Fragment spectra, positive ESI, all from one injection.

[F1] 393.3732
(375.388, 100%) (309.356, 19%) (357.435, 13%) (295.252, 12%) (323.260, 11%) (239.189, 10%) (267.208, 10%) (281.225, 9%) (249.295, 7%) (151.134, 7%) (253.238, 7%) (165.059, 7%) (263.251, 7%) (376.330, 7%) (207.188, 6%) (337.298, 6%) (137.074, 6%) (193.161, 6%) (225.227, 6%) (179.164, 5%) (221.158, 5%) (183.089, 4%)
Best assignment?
Tentative composition C26H49O2+. A better scan would help confirm this. Some main peaks are unassigned, so the spectrum may be mixed. Retention time: 44.0 min.

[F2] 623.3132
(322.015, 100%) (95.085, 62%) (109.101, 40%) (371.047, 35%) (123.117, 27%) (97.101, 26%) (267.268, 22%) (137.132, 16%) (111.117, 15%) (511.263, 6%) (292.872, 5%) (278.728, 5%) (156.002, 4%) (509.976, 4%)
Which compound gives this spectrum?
Fragments with one fitting formula: 137.132 C10H17+, 123.117 C9H15+, 111.117 C8H15+, 109.101 C8H13+, 97.101 C7H13+, 95.085 C7H11+. Formula: undetermined. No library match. Retention time: 45.2 min.

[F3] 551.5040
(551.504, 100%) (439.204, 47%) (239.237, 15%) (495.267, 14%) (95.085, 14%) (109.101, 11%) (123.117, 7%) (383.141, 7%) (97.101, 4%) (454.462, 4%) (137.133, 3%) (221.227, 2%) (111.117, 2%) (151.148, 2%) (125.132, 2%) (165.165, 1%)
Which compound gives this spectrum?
Ion formula C35H67O4+; adduct and structure open. A better scan would help confirm this. Retention time: 46.6 min.

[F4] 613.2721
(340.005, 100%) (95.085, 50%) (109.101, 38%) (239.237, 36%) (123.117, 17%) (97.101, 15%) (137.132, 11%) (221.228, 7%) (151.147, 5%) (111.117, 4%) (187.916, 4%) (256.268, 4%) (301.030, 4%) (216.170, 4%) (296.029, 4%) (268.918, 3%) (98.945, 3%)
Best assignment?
Fragments with one fitting formula: 137.132 C10H17+, 123.117 C9H15+, 109.101 C8H13+, 97.101 C7H13+, 95.085 C7H11+. Formula: undetermined. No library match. Retention time: 47.3 min.

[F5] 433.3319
(149.024, 100%)[C8H5O3+] (98.984, 62%) (118.123, 15%) (316.349, 11%) (315.347, 11%) (109.101, 11%)[C8H13+] (210.950, 8%) (123.117, 8%)[C9H15+] (119.126, 6%) (314.341, 5%) (208.953, 5%) (163.147, 4%) (336.910, 3%) (149.096, 3%) (268.718, 3%) (97.101, 3%) (415.332, 3%) (322.724, 3%)
Best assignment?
Tentative composition C27H45O4+. Retention time: 46.5 min.
Ranked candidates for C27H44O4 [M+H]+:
2-O-decyl 1-O-nonyl benzene-1,2-dicarboxylate, CCCCCCCCCCOC(=O)c1ccccc1C(=O)OCCCCCCCCC (0.16)
something else (0.84)

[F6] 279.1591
(149.024, 100%)[C8H5O3+ (C8H18O lost)] (256.203, 8%) (201.867, 8%) (167.064, 8%) (216.750, 8%) (261.043, 7%) (228.911, 7%) (90.041, 7%) (120.881, 7%) (233.831, 7%)
Which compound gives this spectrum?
C16H23O4+; most likely C16H22O4 as [M+H]+. No structure assigned. Class: Benzene and substituted derivatives. Retention time: 45.8 min.
Ranked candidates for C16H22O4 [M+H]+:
Octyl hydrogen phthalate, CCCCCCCCOC(=O)c1ccccc1C(=O)O (0.21)
Diisobutyl phthalate, CC(C)COC(=O)c1ccccc1C(=O)OCC(C)C (0.06)
Dibutyl phthalate, CCCCOC(=O)c1ccccc1C(=O)OCCCC (0.04)
something else (0.69)

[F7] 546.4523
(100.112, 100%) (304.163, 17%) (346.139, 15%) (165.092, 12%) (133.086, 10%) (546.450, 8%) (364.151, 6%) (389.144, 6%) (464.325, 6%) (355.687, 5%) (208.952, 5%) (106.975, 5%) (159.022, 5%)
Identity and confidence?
Candidate ion formulas, none certain: C34H60NO4+ 0.65. Assuming C34H60NO4+: fragment formulas: 165.092 C10H13O2+, 100.112 C6H14N+. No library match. Retention time: 45.4 min.

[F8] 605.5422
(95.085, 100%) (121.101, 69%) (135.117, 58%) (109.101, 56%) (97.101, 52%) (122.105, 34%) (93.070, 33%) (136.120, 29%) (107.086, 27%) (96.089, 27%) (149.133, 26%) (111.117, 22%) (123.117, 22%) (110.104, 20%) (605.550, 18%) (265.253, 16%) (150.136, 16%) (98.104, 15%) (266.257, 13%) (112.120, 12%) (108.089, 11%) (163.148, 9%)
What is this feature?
Tentative composition C39H71O4+. Retention time: 48.7 min.

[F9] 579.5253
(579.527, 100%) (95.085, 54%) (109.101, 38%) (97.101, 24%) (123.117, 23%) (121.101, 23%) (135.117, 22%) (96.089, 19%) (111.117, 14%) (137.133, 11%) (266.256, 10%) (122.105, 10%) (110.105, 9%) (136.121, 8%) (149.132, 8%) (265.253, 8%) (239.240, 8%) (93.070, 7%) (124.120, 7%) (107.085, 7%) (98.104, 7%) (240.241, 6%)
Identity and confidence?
Fragments with one fitting formula: 149.132 C11H17+, 137.133 C10H17+, 135.117 C10H15+, 123.117 C9H15+, 121.101 C9H13+, 111.117 C8H15+, 109.101 C8H13+, 107.085 C8H11+, 97.101 C7H13+, 95.085 C7H11+, 93.070 C7H9+. Candidate ion formulas, none certain: C39H67N2O+ 0.17. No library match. Retention time: 48.0 min.

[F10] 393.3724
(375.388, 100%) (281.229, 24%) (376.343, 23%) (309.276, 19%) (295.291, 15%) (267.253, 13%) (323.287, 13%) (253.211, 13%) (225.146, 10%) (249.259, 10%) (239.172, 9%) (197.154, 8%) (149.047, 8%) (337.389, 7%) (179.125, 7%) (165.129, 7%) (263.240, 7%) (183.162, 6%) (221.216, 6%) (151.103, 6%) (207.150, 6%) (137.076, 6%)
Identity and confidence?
Tentative composition C26H49O2+. A better scan would help confirm this. Some main peaks are unassigned, so the spectrum may be mixed. Retention time: 45.1 min.

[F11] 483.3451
(483.344, 100%)[C29H48NaO4+ (precursor)] (329.173, 18%)[C18H26NaO4+ (C11H22 lost)] (343.187, 14%)[C19H28NaO4+ (C10H20 lost)] (171.006, 5%) (189.016, 3%)[C8H6NaO4+] (464.480, 2%) (296.332, 2%) (226.218, 2%) (371.106, 2%) (91.930, 1%) (229.146, 1%) (97.101, 1%)[C7H13+] (360.343, 1%) (283.800, 1%) (165.214, 1%) (92.010, 1%) (104.122, 1%)
What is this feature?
Tentatively 2-O-(8-methylnonyl) 1-O-undecyl benzene-1,2-dicarboxylate, CCCCCCCCCCCOC(=O)c1ccccc1C(=O)OCCCCCCCC(C)C or a related isomer (C29H48O4, [M+Na]+). Class: Benzene and substituted derivatives. Retention time: 47.2 min.
Ranked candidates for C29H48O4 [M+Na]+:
1-O-decyl 2-O-undecyl benzene-1,2-dicarboxylate, CCCCCCCCCCCOC(=O)c1ccccc1C(=O)OCCCCCCCCCC (0.27)
1-O-decyl 2-O-(9-methyldecyl) benzene-1,2-dicarboxylate, CCCCCCCCCCOC(=O)c1ccccc1C(=O)OCCCCCCCCC(C)C (0.10)
CC(C)CCCCCCCCOC(=O)c1ccccc1C(=O)OCCCCCCCC(C)C (0.07)
2-O-(8-methylnonyl) 1-O-undecyl benzene-1,2-dicarboxylate, CCCCCCCCCCCOC(=O)c1ccccc1C(=O)OCCCCCCCC(C)C (0.05)
something else (0.51)

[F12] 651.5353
(651.536, 100%)[C43H71O4+ (precursor)] (95.085, 45%)[C7H11+] (131.086, 35%)[C10H11+] (121.101, 33%)[C9H13+] (93.070, 33%)[C7H9+] (135.117, 30%)[C10H15+] (109.101, 26%)[C8H13+] (91.054, 26%)[C7H7+] (119.085, 24%)[C9H11+] (117.070, 22%)[C9H9+] (145.101, 22%)[C11H13+] (105.070, 22%)[C8H9+] (107.085, 20%)[C8H11+] (265.253, 18%)[C18H33O+] (97.101, 18%)[C7H13+] (133.101, 17%)[C10H13+] (159.117, 15%)[C12H15+] (201.164, 11%)[C15H21+] (149.133, 11%)[C11H17+] (173.133, 11%)[C13H17+] (123.117, 10%)[C9H15+] (247.243, 9%)[C18H31+]
What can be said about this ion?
C43H71O4+; most likely C43H72O5 as [M+H-H2O]+. No structure assigned. Class: Glycerolipids. Retention time: 44.5 min.

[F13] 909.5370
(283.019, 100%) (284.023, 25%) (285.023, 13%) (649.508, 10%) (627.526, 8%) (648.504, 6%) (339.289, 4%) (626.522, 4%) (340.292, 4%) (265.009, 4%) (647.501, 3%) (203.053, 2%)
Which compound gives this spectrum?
Tentatively the lipid PI 38:5 (C47H81O13P, [M+Na]+). The selected precursor is its M+2 isotope peak. Retention time: 43.8 min.

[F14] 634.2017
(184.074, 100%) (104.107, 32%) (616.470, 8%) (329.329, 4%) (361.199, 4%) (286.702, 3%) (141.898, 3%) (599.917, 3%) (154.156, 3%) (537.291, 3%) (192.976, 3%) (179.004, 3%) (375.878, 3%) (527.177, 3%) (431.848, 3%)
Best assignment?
Fragments with one fitting formula: 104.107 C5H14NO+. Possible markers: 104.107 (choline). Candidate ion formulas, none certain: C30H33N3NaO11+ 0.16. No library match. Retention time: 47.6 min.

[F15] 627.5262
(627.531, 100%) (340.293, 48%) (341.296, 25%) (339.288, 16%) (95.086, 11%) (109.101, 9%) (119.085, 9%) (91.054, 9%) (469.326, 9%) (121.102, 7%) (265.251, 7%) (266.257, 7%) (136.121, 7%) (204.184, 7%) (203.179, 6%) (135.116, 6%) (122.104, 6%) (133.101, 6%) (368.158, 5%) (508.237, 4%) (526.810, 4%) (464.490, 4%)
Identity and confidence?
Fragments with one fitting formula: 135.116 C10H15+, 133.101 C10H13+, 121.102 C9H13+, 119.085 C9H11+, 109.101 C8H13+, 95.086 C7H11+, 91.054 C7H7+. Possible markers: 91.054 (benzyl or tropylium). Formula: undetermined. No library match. Retention time: 44.7 min.

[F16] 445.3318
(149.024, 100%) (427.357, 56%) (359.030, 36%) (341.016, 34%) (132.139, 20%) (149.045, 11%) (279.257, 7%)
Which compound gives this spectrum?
Tentative composition C28H45O4+. Retention time: 44.3 min.

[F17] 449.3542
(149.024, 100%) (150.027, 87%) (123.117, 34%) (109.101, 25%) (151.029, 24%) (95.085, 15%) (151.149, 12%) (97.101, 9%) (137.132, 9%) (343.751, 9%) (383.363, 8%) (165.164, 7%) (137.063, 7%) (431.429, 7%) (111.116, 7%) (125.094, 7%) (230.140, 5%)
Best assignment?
Fragments with one fitting formula: 165.164 C12H21+, 151.149 C11H19+, 137.132 C10H17+, 123.117 C9H15+, 111.116 C8H15+, 109.101 C8H13+, 97.101 C7H13+, 95.085 C7H11+. Formula: undetermined. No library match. Retention time: 44.7 min.

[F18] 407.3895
(294.248, 100%) (109.101, 62%)[C8H13+] (123.117, 52%)[C9H15+] (293.245, 44%) (95.085, 44%)[C7H11+] (137.133, 38%)[C10H17+] (113.060, 37%)[C6H9O2+] (151.148, 31%)[C11H19+] (137.096, 18%)[C9H13O+] (127.076, 15%)[C7H11O2+] (155.107, 15%)[C9H15O2+] (97.101, 14%)[C7H13+] (165.164, 13%)[C12H21+] (151.112, 12%)[C10H15O+] (123.081, 12%)[C8H11O+] (165.127, 11%)[C11H17O+] (121.101, 10%)[C9H13+] (111.117, 10%)[C8H15+] (179.144, 10%)[C12H19O+] (295.251, 10%) (193.196, 9%)[C14H25+] (109.065, 9%)[C7H9O+]
Identity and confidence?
C27H51O2+; most likely C27H50O2 as [M+H]+. No structure assigned. Retention time: 47.6 min.
Ranked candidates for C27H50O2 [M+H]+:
CCCCCCCCCCCCCCCCCCCCCCC1=CC(C)OC1=O (in silico) (0.07)
something else (0.93)

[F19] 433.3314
(149.024, 100%)[C8H5O3+] (98.984, 18%) (95.085, 3%)
What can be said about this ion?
Tentative composition C27H45O4+. Retention time: 44.9 min.
Ranked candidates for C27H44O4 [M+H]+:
2-O-decyl 1-O-nonyl benzene-1,2-dicarboxylate, CCCCCCCCCCOC(=O)c1ccccc1C(=O)OCCCCCCCCC (0.16)
something else (0.84)

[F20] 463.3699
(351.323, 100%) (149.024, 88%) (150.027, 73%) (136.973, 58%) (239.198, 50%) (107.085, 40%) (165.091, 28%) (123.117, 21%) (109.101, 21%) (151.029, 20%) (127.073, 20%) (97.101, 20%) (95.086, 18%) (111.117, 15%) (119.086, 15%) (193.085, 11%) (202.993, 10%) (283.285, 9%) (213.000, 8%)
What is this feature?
Fragments with one fitting formula: 123.117 C9H15+, 119.086 C9H11+, 111.117 C8H15+, 109.101 C8H13+, 107.085 C8H11+, 97.101 C7H13+, 95.086 C7H11+. Formula: undetermined. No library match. Retention time: 47.8 min.

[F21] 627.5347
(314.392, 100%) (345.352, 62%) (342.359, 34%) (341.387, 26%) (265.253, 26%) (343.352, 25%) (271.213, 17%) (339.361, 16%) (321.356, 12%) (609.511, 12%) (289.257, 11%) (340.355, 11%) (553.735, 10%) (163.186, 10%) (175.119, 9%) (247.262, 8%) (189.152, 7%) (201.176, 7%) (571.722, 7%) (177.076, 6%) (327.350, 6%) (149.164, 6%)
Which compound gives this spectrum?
Tentative composition C41H71O4+. Some main peaks are unassigned, so the spectrum may be mixed. Retention time: 46.1 min.

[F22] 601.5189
(601.521, 100%)[C39H69O4+ (precursor)] (95.085, 64%)[C7H11+] (109.101, 39%)[C8H13+] (135.117, 30%)[C10H15+] (121.101, 26%)[C9H13+] (123.117, 20%)[C9H15+] (97.101, 17%)[C7H13+] (149.133, 16%)[C11H17+] (265.253, 16%)[C18H33O+] (107.086, 14%)[C8H11+] (93.070, 12%)[C7H9+] (154.120, 10%) (263.237, 9%)[C18H31O+] (175.149, 8%)[C13H19+] (163.148, 8%)[C12H19+] (111.117, 8%)[C8H15+] (137.133, 8%)[C10H17+] (161.133, 8%)[C12H17+] (133.102, 7%)[C10H13+] (151.148, 7%)[C11H19+] (247.244, 7%) (147.117, 6%)[C11H15+]
Which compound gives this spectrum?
C39H69O4+; most likely C39H70O5 as [M+H-H2O]+. No structure assigned. Retention time: 44.1 min.

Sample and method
Species: Homo sapiens
Instrument: LTQ Orbitrap Velos
Preparation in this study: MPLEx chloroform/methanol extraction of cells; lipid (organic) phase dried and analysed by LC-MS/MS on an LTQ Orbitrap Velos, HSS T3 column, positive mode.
Treatment: icMERS-CoV infection
Material: primary lung fibroblasts
Method: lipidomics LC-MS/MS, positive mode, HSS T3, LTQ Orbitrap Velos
Time: 24 h
Project: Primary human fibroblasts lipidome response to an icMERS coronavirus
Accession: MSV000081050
